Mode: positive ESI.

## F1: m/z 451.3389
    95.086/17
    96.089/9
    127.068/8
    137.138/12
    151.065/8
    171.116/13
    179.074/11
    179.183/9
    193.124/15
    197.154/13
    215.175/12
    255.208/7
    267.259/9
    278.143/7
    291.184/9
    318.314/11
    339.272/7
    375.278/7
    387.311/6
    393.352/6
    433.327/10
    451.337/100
Mass differences fit H2O to 433.327. By mass alone: 95.086 C7H11+. No formula scored well. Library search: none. Observed at 8.4 min.

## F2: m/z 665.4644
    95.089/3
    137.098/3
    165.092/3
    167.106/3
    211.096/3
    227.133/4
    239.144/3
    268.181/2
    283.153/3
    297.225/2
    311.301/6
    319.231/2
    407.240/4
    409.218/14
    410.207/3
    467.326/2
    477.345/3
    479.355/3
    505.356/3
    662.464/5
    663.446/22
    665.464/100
Ion formula probably C36H66NaO9+. Another ion of the same compound would help confirm this. Observed at 8.3 min.

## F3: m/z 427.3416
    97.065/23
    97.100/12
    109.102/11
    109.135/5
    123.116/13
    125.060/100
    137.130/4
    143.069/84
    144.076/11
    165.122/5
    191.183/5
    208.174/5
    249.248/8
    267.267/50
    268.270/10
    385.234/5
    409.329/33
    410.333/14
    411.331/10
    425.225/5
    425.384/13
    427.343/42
C25H47O5+; most likely C25H46O5 as [M+H]+. No structure assigned. Observed at 8.3 min.
Peak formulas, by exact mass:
- 97.065 C6H9O+
- 97.100 C7H13+
- 109.102 C8H13+
- 123.116 C9H15+
- 125.060 C7H9O2+
- 143.069 C7H11O3+
- 267.267 C18H35O+
- 409.329 C25H45O4+ (H2O lost)
- 427.343 C25H47O5+ (precursor)

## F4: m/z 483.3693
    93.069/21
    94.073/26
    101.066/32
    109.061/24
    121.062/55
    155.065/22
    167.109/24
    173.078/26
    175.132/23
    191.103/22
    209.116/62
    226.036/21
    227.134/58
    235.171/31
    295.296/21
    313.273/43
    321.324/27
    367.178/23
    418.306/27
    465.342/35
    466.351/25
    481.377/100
Ion formula probably C28H51O6+. This scan alone may not settle the call. Much of the strong signal is not assigned to this ion. Observed at 8.1 min.

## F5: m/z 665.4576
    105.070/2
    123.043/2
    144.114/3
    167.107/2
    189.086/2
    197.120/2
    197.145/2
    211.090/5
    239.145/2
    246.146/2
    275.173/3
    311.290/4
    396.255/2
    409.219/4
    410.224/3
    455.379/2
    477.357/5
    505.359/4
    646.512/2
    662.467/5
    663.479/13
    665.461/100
Composition C36H66NaO9+; not identified further. Another ion of the same compound would help confirm this. Observed at 8.3 min.

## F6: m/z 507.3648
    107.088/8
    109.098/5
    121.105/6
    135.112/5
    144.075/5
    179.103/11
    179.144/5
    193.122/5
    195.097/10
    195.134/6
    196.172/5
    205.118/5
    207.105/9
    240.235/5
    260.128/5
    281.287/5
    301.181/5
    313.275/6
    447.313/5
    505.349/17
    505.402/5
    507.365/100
Ion formula probably C28H52NaO6+. The call may need more than this one scan. Observed at 8.3 min.

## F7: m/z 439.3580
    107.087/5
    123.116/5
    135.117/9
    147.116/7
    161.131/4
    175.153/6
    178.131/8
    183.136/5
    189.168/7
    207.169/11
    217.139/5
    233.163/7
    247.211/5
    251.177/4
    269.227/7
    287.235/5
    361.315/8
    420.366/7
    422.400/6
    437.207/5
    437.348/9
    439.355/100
Ion formula probably C30H47O2+. This scan alone may not settle the call. Observed at 8.3 min.

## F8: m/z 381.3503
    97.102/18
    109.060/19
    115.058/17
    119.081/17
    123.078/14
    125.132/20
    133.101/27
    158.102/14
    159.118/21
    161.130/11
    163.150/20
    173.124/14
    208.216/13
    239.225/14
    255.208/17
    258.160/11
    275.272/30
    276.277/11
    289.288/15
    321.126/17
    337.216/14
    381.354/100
Ion formula probably C28H45+. This scan alone may not settle the call. Observed at 8.2 min.

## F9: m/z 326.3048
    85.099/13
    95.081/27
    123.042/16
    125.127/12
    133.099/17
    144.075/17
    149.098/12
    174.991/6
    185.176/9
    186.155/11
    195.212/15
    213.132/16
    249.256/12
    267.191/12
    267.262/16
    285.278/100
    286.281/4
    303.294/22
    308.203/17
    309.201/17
Composition C20H40NO2+; not identified further. Much of the strong signal is not assigned to this ion. Observed at 8.2 min.

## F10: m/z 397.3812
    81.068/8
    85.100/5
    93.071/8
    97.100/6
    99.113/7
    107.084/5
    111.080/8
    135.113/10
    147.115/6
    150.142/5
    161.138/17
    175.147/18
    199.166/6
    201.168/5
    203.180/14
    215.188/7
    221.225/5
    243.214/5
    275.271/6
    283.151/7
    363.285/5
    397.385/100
Ion formula probably C29H49+. This scan alone may not settle the call. Observed at 8.3 min.

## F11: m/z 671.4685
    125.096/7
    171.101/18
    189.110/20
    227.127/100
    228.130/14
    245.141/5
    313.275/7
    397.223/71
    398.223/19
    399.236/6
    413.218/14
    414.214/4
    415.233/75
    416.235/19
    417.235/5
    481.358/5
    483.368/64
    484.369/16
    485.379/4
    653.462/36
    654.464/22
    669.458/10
Ion formula probably C37H67O10+. Observed at 8.2 min.
Peak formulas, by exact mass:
- 125.096 C8H13O+
- 171.101 C9H15O3+
- 189.110 C9H17O4+
- 227.127 C12H19O4+
- 313.275 C19H37O3+
- 397.223 C21H33O7+
- 399.236 C21H35O7+
- 413.218 C21H33O8+
- 415.233 C21H35O8+
- 483.368 C28H51O6+
- 485.379 C28H53O6+
- 653.462 C37H65O9+ (H2O lost)

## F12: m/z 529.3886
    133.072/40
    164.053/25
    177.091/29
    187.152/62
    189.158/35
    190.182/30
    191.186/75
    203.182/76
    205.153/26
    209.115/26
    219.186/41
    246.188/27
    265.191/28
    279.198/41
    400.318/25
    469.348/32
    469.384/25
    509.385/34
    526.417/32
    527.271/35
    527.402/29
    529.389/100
Ion formula probably C33H53O5+. This scan alone may not settle the call. Much of the strong signal is not assigned to this ion. Observed at 8.2 min.

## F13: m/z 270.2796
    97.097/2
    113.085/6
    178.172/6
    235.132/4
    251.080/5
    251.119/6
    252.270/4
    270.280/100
Composition C17H36NO+; not identified further. This scan alone may not settle the call. Observed at 8.3 min.

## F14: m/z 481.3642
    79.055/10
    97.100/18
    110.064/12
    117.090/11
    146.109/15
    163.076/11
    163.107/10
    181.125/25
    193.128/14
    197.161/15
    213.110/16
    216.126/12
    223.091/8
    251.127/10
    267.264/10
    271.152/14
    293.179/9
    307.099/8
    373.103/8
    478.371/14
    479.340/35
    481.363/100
By mass alone: 97.100 C7H13+, 79.055 C6H7+. No formula scored well. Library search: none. Observed at 8.3 min.

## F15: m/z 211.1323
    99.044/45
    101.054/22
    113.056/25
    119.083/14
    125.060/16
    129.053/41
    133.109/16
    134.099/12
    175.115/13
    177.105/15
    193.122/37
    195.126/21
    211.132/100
Composition C12H19O3+; not identified further. Observed at 8.4 min.

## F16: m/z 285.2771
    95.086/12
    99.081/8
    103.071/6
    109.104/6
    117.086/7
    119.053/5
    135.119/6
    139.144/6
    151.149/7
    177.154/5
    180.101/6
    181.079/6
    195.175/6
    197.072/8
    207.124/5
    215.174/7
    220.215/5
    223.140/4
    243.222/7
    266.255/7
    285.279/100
Ion formula probably C18H37O2+. This scan alone may not settle the call. Observed at 8.2 min.

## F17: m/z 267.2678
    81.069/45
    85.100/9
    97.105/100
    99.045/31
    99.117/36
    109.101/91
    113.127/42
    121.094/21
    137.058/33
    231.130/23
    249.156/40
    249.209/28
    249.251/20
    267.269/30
Ion formula probably C18H35O+. Observed at 8.2 min.

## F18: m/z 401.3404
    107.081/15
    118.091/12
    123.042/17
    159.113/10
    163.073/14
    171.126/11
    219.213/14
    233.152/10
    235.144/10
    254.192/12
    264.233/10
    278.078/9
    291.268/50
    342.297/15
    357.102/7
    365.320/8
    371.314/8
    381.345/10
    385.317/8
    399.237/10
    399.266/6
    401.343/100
Ion formula probably C27H45O2+. Observed at 8.2 min.

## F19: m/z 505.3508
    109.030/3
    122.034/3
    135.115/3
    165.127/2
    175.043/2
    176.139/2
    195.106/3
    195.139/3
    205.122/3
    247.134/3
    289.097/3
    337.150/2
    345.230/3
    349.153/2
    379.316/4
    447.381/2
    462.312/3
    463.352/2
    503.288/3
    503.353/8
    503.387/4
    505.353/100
Ion formula probably C30H49O6+. This scan alone may not settle the call. Observed at 8.1 min.

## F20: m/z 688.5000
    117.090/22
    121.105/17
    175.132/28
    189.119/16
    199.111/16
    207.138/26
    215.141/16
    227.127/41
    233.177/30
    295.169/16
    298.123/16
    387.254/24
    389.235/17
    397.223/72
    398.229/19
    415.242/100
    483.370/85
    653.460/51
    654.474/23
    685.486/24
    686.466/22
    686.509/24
Composition C37H70NO10+; not identified further. Class: Glycerolipids. This scan alone may not settle the call. Observed at 8.2 min.
Peak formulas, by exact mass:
- 117.090 C6H13O2+
- 175.132 C9H19O3+
- 199.111 C14H15O+
- 207.138 C13H19O2+
- 215.141 C15H19O+
- 227.127 C12H19O4+
- 295.169 C20H23O2+
- 483.370 C28H51O6+
- 653.460 C37H65O9+ (H2O + NH3 lost)

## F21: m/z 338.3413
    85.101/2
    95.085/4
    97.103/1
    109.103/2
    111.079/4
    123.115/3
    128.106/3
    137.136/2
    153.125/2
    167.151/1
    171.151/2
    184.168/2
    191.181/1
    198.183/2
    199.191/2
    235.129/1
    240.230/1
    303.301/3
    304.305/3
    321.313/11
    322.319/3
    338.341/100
Probably FA 22:1 amide, C22H43NO, as [M+H]+. Observed at 8.4 min.

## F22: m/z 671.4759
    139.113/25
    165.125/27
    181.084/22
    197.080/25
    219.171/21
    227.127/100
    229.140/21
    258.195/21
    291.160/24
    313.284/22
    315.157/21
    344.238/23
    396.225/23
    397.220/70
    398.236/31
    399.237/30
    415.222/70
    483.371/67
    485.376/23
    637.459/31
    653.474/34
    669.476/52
Composition C37H67O10+; not identified further. This scan alone may not settle the call. Observed at 8.3 min.

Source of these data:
Acquired on: maXis
Run type: blank
Dataset: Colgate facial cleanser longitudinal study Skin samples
Keywords: Facial cleanser, skin, temporal
